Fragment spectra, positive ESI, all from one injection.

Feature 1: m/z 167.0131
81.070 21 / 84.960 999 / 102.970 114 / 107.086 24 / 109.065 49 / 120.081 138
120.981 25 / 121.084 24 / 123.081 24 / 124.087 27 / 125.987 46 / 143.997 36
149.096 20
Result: Reads as calcium adduct ion (CaC5H7N2O2+). Retention 176 s.

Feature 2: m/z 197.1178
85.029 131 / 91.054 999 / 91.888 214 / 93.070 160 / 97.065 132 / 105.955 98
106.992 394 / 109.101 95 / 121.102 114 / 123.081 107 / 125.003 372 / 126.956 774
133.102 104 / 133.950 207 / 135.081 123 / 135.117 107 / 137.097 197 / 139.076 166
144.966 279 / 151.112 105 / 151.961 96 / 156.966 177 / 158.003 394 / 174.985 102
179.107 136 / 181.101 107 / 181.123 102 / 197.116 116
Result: Neutral losses: H2O to 179.107, CH2O2 to 151.112, C2H4O2 to 137.097, CH2O2 + H2O to 133.102. Best ion formula, uncertain: C11H17O3+. Retention 163 s.

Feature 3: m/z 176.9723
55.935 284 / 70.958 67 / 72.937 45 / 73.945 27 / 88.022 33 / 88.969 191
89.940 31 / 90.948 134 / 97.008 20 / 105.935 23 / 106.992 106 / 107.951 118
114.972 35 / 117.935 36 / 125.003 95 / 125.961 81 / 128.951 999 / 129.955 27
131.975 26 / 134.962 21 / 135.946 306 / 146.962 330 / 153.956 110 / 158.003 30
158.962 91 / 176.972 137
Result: Likely inorganic or metal-containing ion. Retention 168 s.

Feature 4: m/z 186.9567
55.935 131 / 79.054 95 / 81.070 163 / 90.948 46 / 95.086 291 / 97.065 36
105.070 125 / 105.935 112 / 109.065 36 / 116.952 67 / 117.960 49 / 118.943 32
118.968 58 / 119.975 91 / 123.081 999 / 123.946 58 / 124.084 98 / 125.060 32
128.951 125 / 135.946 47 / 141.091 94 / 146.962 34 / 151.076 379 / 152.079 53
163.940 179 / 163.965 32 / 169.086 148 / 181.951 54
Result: Likely inorganic or metal-containing ion. This scan alone may not settle the call. Retention 179 s.

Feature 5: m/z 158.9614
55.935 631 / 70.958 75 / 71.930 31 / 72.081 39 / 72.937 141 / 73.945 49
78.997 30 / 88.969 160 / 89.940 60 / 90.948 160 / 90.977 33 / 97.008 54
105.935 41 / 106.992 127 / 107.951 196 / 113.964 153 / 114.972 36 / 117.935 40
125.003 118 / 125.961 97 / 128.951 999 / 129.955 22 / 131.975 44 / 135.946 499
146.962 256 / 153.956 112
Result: Likely inorganic or metal-containing ion. Retention 174 s.

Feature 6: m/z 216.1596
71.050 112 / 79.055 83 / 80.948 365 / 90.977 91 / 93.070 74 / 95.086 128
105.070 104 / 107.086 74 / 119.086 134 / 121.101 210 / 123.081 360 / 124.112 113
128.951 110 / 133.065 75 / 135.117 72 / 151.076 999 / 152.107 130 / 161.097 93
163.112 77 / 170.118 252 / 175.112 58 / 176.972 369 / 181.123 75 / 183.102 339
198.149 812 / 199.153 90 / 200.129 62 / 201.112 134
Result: Neutral losses: H2O to 198.149, C2H6O to 170.118. Best ion formula, uncertain: C11H22NO3+. Retention 175 s.

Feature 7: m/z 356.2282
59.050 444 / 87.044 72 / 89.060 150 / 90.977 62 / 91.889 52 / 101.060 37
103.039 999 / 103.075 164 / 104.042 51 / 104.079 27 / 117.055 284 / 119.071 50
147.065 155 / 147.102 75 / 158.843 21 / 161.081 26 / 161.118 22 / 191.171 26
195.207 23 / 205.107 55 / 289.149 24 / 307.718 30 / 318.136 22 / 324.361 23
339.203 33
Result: Tentatively CCOC(=O)COCCOCCOCCOCCOCCOC or a related isomer (C15H30O8, [M+NH4]+). Likely class: Carboxylic acids and derivatives. Retention 167 s.
Chance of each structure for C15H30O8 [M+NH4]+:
CCOCCOCCOCCOCCOCCOCC(=O)OC (0.06)
CCOC(=O)COCCOCCOCCOCCOCCOC (0.06)
other (0.88)

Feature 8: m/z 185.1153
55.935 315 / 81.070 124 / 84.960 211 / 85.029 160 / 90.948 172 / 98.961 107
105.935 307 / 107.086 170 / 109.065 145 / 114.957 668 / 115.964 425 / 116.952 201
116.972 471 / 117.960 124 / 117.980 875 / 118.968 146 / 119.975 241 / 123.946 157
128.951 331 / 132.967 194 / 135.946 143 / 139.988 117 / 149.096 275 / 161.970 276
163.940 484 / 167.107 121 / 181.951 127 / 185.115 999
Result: Likely inorganic or metal-containing ion. This scan alone may not settle the call. Retention 166 s.

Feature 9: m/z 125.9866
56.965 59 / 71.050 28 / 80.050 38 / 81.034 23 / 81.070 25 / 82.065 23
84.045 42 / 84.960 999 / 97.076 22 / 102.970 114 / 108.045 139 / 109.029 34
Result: Reads as calcium adduct ion (CaC3H4NO2+). Retention 167 s.

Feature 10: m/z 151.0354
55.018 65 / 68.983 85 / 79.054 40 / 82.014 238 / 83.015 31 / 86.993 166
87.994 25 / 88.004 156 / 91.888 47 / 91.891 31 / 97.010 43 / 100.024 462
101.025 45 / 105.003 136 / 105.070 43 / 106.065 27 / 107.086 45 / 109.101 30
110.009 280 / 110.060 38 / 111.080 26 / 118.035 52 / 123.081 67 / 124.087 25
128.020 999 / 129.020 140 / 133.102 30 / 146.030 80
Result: Reads as magnesium adduct ion (MgC5H7N2O2+). Retention 170 s.

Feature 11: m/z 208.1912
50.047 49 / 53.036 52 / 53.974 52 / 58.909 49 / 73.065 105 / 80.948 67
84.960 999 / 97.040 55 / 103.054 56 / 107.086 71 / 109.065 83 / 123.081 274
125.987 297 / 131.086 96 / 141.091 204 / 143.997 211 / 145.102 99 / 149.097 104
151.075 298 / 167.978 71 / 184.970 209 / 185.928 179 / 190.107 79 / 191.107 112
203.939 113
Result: Likely inorganic or metal-containing ion. This scan alone may not settle the call. Retention 168 s.

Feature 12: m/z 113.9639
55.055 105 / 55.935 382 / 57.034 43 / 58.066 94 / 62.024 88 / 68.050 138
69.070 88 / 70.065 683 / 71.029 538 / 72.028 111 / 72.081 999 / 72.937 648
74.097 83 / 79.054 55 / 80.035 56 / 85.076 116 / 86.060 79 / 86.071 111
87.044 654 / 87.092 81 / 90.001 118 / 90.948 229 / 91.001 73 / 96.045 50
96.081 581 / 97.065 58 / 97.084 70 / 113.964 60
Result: Reads as iron adduct ion (FeC2H4NO+). This scan alone may not settle the call. Retention 165 s.

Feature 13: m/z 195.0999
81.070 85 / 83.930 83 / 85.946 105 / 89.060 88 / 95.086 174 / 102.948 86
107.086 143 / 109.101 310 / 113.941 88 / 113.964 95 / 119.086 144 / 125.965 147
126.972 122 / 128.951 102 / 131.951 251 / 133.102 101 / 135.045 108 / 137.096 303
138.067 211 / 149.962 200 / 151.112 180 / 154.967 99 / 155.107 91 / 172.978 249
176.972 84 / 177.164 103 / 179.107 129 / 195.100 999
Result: Best ion formula, uncertain: C9H16NaO3+. This ion alone may not settle the call. Retention 178 s.

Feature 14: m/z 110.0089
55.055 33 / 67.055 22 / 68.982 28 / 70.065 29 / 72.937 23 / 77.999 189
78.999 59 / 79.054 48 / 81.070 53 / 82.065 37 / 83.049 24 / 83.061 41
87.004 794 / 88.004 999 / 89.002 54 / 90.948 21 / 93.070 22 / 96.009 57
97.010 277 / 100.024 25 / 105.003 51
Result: Reads as magnesium adduct ion (MgC3H4NO2+). This scan alone may not settle the call. Retention 171 s.

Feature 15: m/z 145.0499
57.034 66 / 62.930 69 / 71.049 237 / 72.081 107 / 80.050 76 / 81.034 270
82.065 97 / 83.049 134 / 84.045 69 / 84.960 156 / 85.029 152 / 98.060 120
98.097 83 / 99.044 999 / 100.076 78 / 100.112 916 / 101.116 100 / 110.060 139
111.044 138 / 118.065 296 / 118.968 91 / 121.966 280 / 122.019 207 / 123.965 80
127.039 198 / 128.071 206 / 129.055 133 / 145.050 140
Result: Neutral losses: H2O to 127.039, CH2O2 to 99.044, CH2O2 + H2O to 81.034, C2H2O3 to 71.049. The ion is C6H9O4+. Some main peaks are unassigned, so the spectrum may be mixed. Retention 175 s.

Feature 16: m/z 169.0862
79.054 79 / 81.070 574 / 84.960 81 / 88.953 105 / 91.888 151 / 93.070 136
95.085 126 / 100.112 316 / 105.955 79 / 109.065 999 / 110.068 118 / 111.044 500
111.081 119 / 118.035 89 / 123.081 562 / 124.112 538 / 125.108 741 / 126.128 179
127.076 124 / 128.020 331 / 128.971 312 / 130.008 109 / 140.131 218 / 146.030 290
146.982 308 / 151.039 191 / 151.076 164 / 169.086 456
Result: Neutral losses: H2O to 151.076, CH2O2 to 123.081, C2H4O2 to 109.065, C2H2O3 to 95.085. C9H13O3+; most likely C9H12O3 as [M+H]+. No structure assigned. Retention 176 s.

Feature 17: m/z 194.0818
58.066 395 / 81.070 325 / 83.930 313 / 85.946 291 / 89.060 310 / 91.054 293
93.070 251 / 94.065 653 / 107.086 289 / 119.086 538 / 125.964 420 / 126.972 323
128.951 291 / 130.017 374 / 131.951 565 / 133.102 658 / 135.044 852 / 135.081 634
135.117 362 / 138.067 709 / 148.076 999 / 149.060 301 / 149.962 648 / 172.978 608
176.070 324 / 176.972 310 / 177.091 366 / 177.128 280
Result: Neutral losses: H2O to 176.070, CH3NO to 149.060, CH2O2 to 148.076. C10H12NO3+; most likely C10H11NO3 as [M+H]+. No structure assigned. Retention 177 s.

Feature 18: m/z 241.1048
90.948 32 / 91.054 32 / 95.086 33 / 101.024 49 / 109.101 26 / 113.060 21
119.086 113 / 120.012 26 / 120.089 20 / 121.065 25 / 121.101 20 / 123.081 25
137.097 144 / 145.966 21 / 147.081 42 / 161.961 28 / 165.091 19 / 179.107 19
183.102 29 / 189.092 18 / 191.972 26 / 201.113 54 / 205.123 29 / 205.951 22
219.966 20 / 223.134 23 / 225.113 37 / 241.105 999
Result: Tentatively 4-hydroxydecanedioic acid, O=C(O)CCCCCC(O)CCC(=O)O or a related isomer (C10H18O5, [M+Na]+). This ion alone may not settle the call. Retention 166 s.

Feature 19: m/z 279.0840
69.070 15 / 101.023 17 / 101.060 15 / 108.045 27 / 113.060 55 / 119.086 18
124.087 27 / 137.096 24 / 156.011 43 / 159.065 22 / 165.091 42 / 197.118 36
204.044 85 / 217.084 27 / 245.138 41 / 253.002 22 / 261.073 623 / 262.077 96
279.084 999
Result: Neutral losses: H2O to 261.073. Best ion formula, uncertain: C12H16NaO6+. Retention 171 s.

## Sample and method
Organism or sample type: Homo sapiens
MS platform: Q Exactive
Study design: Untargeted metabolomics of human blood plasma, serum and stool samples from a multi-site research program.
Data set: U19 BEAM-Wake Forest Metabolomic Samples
Keywords: Serum, Plasma, Fecal
